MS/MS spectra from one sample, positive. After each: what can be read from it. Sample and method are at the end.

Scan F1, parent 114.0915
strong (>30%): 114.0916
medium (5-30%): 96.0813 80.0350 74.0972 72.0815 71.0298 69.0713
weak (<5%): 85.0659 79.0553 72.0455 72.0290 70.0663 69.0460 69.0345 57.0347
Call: C6H12NO+; most likely C6H11NO as [M+H]+. No structure assigned. Confidence 0.98. RT = 236 s.
Structure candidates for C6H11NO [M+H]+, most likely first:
Caprolactam, OC1=NCCCCC1: 0.39
azepan-4-one, O=C1CCCNCC1: 0.03
2-Acetylpyrrolidine, CC(=O)C1CCCN1: 0.03
not listed: 0.55
Annotated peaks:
m/z 57.0347 C3H5O+ loss of C3H7N
m/z 69.0345 C4H5O+ loss of C2H7N
m/z 69.0713 C5H9+ loss of CH3NO
m/z 70.0663 C4H8N+ loss of C2H4O
m/z 72.0455 C3H6NO+ loss of C3H6
m/z 72.0815 C4H10N+ loss of C2H2O
m/z 79.0553 C6H7+ loss of H2O + NH3
m/z 85.0659 C5H9O+ loss of CH3N
m/z 96.0813 C6H10N+ loss of H2O
m/z 114.0916 C6H12NO+ (precursor)

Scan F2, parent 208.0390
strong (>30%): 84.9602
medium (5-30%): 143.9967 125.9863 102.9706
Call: Probably not a sample metabolite as such: calcium adduct ion, CaC7H10N3O2+. Confidence 0.80. RT = 236 s

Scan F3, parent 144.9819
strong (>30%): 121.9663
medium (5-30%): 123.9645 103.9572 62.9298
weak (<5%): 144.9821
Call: Reads as inorganic or metal-containing ion. Confidence 0.80. RT = 238 s

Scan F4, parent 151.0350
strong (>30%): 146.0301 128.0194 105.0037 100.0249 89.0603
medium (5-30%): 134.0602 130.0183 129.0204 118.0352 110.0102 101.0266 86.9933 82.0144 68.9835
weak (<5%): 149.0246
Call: Probably not a sample metabolite as such: magnesium adduct ion, MgC5H7N2O2+. This scan alone may not settle the call. Confidence 0.77. RT = 238 s

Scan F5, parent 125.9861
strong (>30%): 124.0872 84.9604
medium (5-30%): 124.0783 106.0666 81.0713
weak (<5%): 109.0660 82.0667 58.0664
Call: No confident formula. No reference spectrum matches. RT = 239 s

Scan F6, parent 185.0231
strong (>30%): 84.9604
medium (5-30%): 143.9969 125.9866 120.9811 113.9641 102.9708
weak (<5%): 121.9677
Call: Probably not a sample metabolite as such: calcium adduct ion, CaC6H8N3Na+. Confidence 0.73. RT = 239 s

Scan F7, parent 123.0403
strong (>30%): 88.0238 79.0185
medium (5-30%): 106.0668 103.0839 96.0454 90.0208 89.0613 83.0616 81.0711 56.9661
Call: No confident formula. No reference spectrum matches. RT = 240 s

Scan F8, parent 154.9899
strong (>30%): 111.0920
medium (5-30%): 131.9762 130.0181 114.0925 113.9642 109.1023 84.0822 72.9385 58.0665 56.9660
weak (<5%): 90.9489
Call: No confident formula. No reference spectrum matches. RT = 241 s

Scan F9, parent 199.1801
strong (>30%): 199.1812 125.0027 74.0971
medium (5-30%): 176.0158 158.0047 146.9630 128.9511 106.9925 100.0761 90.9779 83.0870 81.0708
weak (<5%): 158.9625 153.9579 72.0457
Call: C11H23N2O+; most likely C11H22N2O as [M+H]+. No structure assigned. RT = 243 s

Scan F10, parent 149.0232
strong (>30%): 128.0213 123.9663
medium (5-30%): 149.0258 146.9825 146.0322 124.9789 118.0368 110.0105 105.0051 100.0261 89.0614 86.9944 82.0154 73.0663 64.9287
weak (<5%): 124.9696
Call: No confident formula. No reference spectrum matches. RT = 243 s

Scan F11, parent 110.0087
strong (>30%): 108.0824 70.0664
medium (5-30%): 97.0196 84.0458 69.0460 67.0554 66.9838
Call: No confident formula. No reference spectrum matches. RT = 244 s

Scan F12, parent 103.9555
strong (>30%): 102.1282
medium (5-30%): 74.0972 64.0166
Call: No confident formula. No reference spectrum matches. RT = 248 s

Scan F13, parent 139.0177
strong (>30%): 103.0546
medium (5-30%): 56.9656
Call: Probably not a sample metabolite as such: calcium adduct ion, CaC4H7N2O+. This scan alone may not settle the call. Confidence 0.90. RT = 250 s

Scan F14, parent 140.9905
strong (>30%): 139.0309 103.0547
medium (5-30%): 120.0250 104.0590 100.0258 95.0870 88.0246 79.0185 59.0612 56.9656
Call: By mass alone: 79.0185 C5H3O+. No confident formula. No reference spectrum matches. RT = 250 s

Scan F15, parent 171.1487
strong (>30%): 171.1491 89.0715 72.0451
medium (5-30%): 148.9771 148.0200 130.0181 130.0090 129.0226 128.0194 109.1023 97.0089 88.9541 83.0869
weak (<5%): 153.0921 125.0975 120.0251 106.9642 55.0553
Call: C9H19N2O+; most likely C9H18N2O as [M+H]+. No structure assigned. Confidence 0.81. RT = 251 s.
Structure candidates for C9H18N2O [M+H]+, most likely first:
3-Cyclohexyl-1,1-dimethylurea, CN(C)C(=O)NC1CCCCC1: 0.24
not listed: 0.76
Annotated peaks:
m/z 55.0553 C4H7+
m/z 72.0451 C3H6NO+ loss of C6H13N
m/z 83.0869 C6H11+ loss of C3H8N2O
m/z 89.0715 C3H9N2O+ loss of C6H10
m/z 109.1023 C8H13+ loss of CH6N2O
m/z 125.0975 C8H13O+ loss of CH6N2
m/z 171.1491 C9H19N2O+ (precursor)

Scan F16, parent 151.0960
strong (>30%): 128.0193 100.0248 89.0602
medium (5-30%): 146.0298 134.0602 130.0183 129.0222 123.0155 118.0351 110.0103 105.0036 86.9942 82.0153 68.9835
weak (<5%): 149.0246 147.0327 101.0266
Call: Ion formula C6H15O4+; adduct and structure open. Much of the strong signal is not assigned to this ion. RT = 253 s

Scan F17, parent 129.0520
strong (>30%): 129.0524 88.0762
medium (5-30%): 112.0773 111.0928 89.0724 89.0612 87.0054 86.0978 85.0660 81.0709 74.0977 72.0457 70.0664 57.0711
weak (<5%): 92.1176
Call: By mass alone: 89.0612 C4H9O2+, 57.0711 C4H9+. No confident formula. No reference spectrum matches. RT = 253 s

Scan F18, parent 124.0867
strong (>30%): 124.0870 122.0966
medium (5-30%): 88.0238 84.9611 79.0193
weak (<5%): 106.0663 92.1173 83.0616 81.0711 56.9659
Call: By mass alone: 83.0616 C4H7N2+. No confident formula. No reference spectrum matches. RT = 255 s

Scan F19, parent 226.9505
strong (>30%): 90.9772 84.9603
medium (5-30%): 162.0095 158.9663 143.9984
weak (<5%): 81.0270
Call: Reads as inorganic or metal-containing ion. Confidence 0.80. RT = 256 s

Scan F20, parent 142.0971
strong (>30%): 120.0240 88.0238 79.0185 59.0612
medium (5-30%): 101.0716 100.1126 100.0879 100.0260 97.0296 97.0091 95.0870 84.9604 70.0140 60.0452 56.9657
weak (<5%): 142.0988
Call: C6H12N3O+; most likely C6H11N3O as [M+H]+. No structure assigned. Much of the strong signal is not assigned to this ion. RT = 257 s

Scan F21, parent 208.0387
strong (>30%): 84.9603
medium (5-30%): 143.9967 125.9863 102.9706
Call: Probably not a sample metabolite as such: calcium adduct ion, CaC7H10N3O2+. Confidence 0.80. RT = 257 s

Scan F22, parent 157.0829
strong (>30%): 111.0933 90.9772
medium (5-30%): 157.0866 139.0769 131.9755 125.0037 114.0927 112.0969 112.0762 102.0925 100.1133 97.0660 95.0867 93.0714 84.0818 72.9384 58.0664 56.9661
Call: By mass alone: 111.0933 C6H11N2+. No confident formula. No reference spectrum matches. RT = 257 s

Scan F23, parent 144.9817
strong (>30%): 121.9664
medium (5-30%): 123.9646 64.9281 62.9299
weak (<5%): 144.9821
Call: Reads as inorganic or metal-containing ion. Confidence 0.80. RT = 259 s

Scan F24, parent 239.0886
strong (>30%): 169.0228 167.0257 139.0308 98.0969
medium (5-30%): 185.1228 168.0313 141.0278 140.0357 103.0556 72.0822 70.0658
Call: By mass alone: 103.0556 C8H7+. No confident formula. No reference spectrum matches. RT = 262 s

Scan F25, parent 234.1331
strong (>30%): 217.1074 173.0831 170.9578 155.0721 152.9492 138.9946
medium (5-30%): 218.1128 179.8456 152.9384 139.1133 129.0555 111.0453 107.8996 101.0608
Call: [M+NH4]+ of C10H16O5; best candidate, uncertain: Lactone G (AA-DEG), O=C1CCCCC(=O)OCCOCCO1. Confidence 0.62. RT = 263 s.
Structure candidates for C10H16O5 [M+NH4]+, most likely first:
Lactone G (AA-DEG), O=C1CCCCC(=O)OCCOCCO1: 0.62
not listed: 0.38
Annotated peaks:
m/z 101.0608 C5H9O2+
m/z 111.0453 C6H7O2+
m/z 129.0555 C6H9O3+
m/z 139.1133 C9H15O+ loss of CH5NO4
m/z 155.0721 C8H11O3+ loss of C2H9NO2
m/z 173.0831 C8H13O4+ loss of C2H7NO
m/z 217.1074 C10H17O5+ loss of NH3

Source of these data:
Organism listed for the study: Law enforcement seizures, Powder
Preparation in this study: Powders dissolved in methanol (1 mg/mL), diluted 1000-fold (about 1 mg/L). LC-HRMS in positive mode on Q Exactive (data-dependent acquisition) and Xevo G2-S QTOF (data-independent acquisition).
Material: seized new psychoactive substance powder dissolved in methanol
Extract: methanol
Project: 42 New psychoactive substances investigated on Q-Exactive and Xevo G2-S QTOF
